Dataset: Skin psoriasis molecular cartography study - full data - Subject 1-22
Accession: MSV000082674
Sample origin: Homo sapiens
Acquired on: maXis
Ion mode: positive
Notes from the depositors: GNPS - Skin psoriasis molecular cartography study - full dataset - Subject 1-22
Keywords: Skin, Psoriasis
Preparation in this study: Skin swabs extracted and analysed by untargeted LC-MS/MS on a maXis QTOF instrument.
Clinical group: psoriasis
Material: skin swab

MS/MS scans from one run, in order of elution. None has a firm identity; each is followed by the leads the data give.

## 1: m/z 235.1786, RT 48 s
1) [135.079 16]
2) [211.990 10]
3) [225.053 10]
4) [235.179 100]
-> Tentative composition C14H23N2O+. A better scan would help confirm this.

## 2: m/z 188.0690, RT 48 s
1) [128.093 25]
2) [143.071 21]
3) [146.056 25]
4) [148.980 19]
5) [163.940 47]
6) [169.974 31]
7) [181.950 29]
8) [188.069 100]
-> Tentative composition C11H10NO2+. A better scan would help confirm this. Much of the strong signal is not assigned to this ion.

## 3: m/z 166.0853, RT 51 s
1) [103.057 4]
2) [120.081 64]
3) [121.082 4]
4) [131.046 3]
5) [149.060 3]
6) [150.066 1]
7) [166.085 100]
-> Likely Phenylalanine, NC(Cc1ccccc1)C(=O)O (C9H11NO2, [M+H]+). A better scan would help confirm this. Confidence 0.75.
Ranked candidates for C9H11NO2 [M+H]+: Phenylalanine, NC(Cc1ccccc1)C(=O)O, p=75%; something else, p=25%
Peak formulas, by exact mass: 120.081: C8H10N+ phenylalanine immonium; 149.060: C9H9O2+ (loss of NH3); 166.085: C9H12NO2+ precursor
